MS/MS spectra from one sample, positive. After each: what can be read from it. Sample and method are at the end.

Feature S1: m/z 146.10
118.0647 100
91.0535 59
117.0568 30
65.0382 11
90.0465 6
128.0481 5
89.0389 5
Likely inorganic or metal-containing ion. A better scan would help confirm this. (p = 0.78). It comes off at 3.6 min.

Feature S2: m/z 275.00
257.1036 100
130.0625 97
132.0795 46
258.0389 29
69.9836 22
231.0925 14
Likely inorganic or metal-containing ion. A better scan would help confirm this. (p = 0.78) The spectrum may be mixed. It comes off at 3.6 min.

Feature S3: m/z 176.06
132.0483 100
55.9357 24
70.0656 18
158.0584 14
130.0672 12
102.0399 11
Likely inorganic or metal-containing ion. A better scan would help confirm this. (p = 0.78). It comes off at 3.6 min.

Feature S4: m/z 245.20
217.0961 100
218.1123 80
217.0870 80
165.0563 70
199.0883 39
Likely inorganic or metal-containing ion. A better scan would help confirm this. (p = 0.78). It comes off at 3.6 min.

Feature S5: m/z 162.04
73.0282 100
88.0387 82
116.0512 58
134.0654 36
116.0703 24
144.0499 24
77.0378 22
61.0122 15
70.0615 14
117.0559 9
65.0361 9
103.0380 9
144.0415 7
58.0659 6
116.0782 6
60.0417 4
Low-mass fragments fit 73.0282 C3H5O2+. Formula: undetermined. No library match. It comes off at 3.6 min.

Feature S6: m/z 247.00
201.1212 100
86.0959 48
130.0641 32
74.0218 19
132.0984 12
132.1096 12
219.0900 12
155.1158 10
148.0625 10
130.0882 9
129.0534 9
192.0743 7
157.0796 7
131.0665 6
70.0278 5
Likely inorganic or metal-containing ion. A better scan would help confirm this. (p = 0.78). It comes off at 3.6 min.

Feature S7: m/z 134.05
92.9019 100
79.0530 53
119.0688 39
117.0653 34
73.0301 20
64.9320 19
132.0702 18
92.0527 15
Likely inorganic or metal-containing ion. A better scan would help confirm this. (p = 0.78). It comes off at 3.6 min.

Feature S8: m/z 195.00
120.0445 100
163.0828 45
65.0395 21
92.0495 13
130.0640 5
Likely inorganic or metal-containing ion. A better scan would help confirm this. (p = 0.78). It comes off at 3.6 min.

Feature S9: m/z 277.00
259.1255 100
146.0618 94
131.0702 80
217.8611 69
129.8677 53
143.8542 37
Likely inorganic or metal-containing ion. A better scan would help confirm this. (p = 0.78) The spectrum may be mixed. It comes off at 3.6 min.

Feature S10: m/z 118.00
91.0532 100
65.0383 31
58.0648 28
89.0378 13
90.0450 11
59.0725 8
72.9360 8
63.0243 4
Likely inorganic or metal-containing ion. A better scan would help confirm this. (p = 0.78). It comes off at 3.6 min.

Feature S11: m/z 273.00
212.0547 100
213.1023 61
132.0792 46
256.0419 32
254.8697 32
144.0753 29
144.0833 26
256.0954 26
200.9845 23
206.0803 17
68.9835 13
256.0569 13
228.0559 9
Likely inorganic or metal-containing ion. A better scan would help confirm this. (p = 0.78). It comes off at 3.6 min.

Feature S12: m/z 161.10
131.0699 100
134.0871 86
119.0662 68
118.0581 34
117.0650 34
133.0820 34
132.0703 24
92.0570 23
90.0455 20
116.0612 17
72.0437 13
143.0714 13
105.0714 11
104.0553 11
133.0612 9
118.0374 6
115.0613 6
Likely inorganic or metal-containing ion. A better scan would help confirm this. (p = 0.78). It comes off at 3.6 min.

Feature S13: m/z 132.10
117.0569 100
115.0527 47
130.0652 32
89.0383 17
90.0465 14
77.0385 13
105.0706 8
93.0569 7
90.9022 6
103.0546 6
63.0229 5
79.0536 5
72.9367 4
Formula: undetermined. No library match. The spectrum may be mixed. It comes off at 3.6 min.

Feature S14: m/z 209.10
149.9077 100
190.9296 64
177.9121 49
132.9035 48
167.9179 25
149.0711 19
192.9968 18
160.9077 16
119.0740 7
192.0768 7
Likely inorganic or metal-containing ion. (p = 0.80). It comes off at 3.6 min.

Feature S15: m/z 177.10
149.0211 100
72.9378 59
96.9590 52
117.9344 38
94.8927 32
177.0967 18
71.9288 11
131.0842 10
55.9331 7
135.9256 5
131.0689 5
Likely inorganic or metal-containing ion. A better scan would help confirm this. (p = 0.78). It comes off at 3.6 min.

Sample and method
Sample origin: Mus musculus
MS platform: ABI Sciex 5600 TripleTOF
Study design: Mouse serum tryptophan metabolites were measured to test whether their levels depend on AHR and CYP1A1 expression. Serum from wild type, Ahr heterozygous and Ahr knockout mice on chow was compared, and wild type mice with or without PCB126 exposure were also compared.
Material: serum
Genotype: wild type
Treatment: none (chow diet)
Sample: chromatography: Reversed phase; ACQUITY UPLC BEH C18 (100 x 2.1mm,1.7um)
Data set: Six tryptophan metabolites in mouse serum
